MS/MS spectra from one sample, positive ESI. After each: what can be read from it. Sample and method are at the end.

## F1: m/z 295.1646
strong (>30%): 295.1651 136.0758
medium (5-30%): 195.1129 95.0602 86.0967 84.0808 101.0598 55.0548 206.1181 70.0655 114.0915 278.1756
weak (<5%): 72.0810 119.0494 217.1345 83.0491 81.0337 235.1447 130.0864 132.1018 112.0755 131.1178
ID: [M+H]+ of C15H22N2O4; probably H-Tyr-Leu-OH, CC(C)CC(NC(=O)C(N)Cc1ccc(O)cc1)C(=O)O or a near isomer. Class: Carboxylic acids and derivatives. RT = 105 s.
Assigned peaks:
55.0548 C4H7+
70.0655 C4H8N+
72.0810 C4H10N+
84.0808 C5H10N+
86.0967 C5H12N+
95.0602 C5H7N2+
101.0598 C5H9O2+ (loss of C10H14N2O2)
114.0915 C6H12NO+ (loss of C9H11NO3)
136.0758 C8H10NO+ (loss of C7H13NO3)
195.1129 C10H15N2O2+ (loss of C5H8O2)
206.1181 C12H16NO2+ (loss of C3H7NO2)
295.1651 precursor
Structure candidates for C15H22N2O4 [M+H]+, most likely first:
15% H-Tyr-Ile-OH, CCC(C)C(NC(=O)C(N)Cc1ccc(O)cc1)C(=O)O
9% H-Tyr-Leu-OH, CC(C)CC(NC(=O)C(N)Cc1ccc(O)cc1)C(=O)O
76% not listed

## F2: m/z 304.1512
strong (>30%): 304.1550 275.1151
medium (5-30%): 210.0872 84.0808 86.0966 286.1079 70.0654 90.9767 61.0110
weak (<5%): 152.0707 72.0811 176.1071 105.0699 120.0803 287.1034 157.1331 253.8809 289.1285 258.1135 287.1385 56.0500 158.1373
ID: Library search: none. Formula: undetermined. Fragments with one fitting formula: 152.0707 C8H10NO2+, 120.0803 C8H10N+, 105.0699 C8H9+, 86.0966 C5H12N+, 84.0808 C5H10N+, 72.0811 C4H10N+, 70.0654 C4H8N+, 56.0500 C3H6N+. Possible markers: 86.0966 (leucine or isoleucine immonium), 84.0808 (lysine or pipecolate immonium), 70.0654 (proline immonium). RT = 108 s

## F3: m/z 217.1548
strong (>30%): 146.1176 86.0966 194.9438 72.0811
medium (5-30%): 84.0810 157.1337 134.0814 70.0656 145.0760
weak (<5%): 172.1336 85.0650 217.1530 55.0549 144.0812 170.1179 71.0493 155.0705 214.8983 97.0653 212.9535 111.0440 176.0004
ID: Likely formula C10H20N2O3 ([M+H]+, ion C10H21N2O3+). Class: Carboxylic acids and derivatives. RT = 108 s.
Assigned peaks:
70.0656 C4H8N+ (loss of C6H13NO3)
72.0811 C4H10N+ (loss of C6H11NO3)
84.0810 C5H10N+ (loss of C5H11NO3)
85.0650 C5H9O+ (loss of C5H12N2O2)
86.0966 C5H12N+ (loss of C5H9NO3)
134.0814 C5H12NO3+ (loss of C5H9N)
146.1176 C7H16NO2+ (loss of C3H5NO)
157.1337 C8H17N2O+ (loss of C2H4O2)
172.1336 C9H18NO2+ (loss of CH3NO)
217.1530 precursor

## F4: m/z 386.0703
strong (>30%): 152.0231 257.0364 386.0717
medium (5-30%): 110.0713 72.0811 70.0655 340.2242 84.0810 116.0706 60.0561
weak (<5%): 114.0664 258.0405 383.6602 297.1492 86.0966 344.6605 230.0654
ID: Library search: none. Tentative formulas, best first: C16H15ClF2N3O4+ (score 0.13, explains 84%). Fragments with one fitting formula: 116.0706 C5H10NO2+, 84.0810 C5H10N+, 72.0811 C4H10N+, 70.0655 C4H8N+. RT = 104 s

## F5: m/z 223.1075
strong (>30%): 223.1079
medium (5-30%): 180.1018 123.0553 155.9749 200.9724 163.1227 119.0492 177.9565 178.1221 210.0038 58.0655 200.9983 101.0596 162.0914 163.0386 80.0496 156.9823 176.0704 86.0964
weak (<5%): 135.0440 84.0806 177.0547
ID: Likely formula C11H15N2O3 ([M]+, ion C11H15N2O3+). RT = 103 s.
Assigned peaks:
58.0655 C3H8N+ (loss of C8H7NO3)
80.0496 C5H6N+ (loss of C6H9NO3)
84.0806 C5H10N+ (loss of C6H5NO3)
86.0964 C5H12N+ (loss of C6H3NO3)
101.0596 C5H9O2+ (loss of C6H6N2O)
119.0492 C8H7O+ (loss of C3H8N2O2)
123.0553 C6H7N2O+ (loss of C5H8O2)
135.0440 C8H7O2+ (loss of C3H8N2O)
162.0914 C10H12NO+ (loss of CH3NO2)
163.0386 C9H7O3+ (loss of C2H8N2)
176.0704 C10H10NO2+ (loss of CH5NO)
177.0547 C10H9O3+ (loss of CH6N2)
180.1018 C10H14NO2+ (loss of HNCO)
223.1079 precursor
Structure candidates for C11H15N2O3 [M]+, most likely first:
51% 5-(3-carbamoylpyridin-1-ium-1-yl)pentanoic acid, NC(=O)c1ccc[n+](CCCCC(=O)O)c1
6% 5-(4-carbamoylpyridin-1-ium-1-yl)pentanoic acid, NC(=O)c1cc[n+](CCCCC(=O)O)cc1
43% not listed

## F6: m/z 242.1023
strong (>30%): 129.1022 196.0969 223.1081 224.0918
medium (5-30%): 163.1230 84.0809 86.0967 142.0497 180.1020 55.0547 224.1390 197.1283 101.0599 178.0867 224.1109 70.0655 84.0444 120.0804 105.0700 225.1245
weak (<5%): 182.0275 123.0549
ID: Ion formula probably C11H16NO5+. RT = 107 s.
Assigned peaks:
55.0547 C4H7+ (loss of C7H9NO5)
70.0655 C4H8N+ (loss of C7H8O5)
84.0444 C4H6NO+ (loss of C7H10O4)
84.0809 C5H10N+ (loss of C6H6O5)
86.0967 C5H12N+ (loss of C6H4O5)
101.0599 C5H9O2+ (loss of C6H7NO3)
105.0700 C8H9+ (loss of C3H7NO5)
120.0804 C8H10N+ (loss of C3H6O5)
142.0497 C6H8NO3+ (loss of C5H8O2)
178.0867 C10H12NO2+ (loss of CH2O2 + H2O)
180.1020 C10H14NO2+ (loss of CH2O3)
196.0969 C10H14NO3+ (loss of CH2O2)
224.0918 C11H14NO4+ (loss of H2O)

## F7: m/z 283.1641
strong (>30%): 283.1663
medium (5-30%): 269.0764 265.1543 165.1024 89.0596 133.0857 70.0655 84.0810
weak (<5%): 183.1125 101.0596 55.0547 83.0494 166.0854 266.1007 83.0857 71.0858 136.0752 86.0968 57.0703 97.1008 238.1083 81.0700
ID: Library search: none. Formula: undetermined. Neutral losses: H2O to 265.1543. Fragments with one fitting formula: 165.1024 C9H13N2O+, 97.1008 C7H13+, 89.0596 C4H9O2+, 86.0968 C5H12N+, 84.0810 C5H10N+, 83.0857 C6H11+, 83.0494 C5H7O+, 81.0700 C6H9+, 71.0858 C5H11+, 70.0655 C4H8N+, 57.0703 C4H9+, 55.0547 C4H7+. Possible markers: 89.0596 (polyethylene glycol unit), 86.0968 (leucine or isoleucine immonium), 84.0810 (lysine or pipecolate immonium). RT = 104 s

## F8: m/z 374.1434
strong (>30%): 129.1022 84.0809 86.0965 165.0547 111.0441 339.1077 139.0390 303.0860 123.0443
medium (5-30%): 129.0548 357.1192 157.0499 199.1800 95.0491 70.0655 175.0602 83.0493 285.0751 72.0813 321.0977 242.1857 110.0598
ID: Composition C16H24NO9+; not identified further. Class: Organooxygen compounds. RT = 109 s.
Assigned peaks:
83.0493 C5H7O+
95.0491 C6H7O+
111.0441 C6H7O2+
123.0443 C7H7O2+
129.0548 C6H9O3+
139.0390 C7H7O3+
157.0499 C7H9O4+
165.0547 C9H9O3+
175.0602 C7H11O5+ (loss of C9H13NO4)
285.0751 C16H13O5+ (loss of H11NO4)
303.0860 C16H15O6+ (loss of H9NO3)
321.0977 C16H17O7+ (loss of 2 H2O + NH3)
339.1077 C16H19O8+ (loss of H2O + NH3)
357.1192 C16H21O9+ (loss of NH3)

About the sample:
Organism or sample type: Homo sapiens
Instrument: Q Exactive
Study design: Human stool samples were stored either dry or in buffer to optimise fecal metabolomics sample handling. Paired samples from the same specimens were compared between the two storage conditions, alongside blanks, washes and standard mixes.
Method: C18 RP UHPLC positive, Q Exactive
Treatment: stored dry (no buffer)
Material: stool
Dataset: Neurogerm Core buffer-stored samples.
Keywords: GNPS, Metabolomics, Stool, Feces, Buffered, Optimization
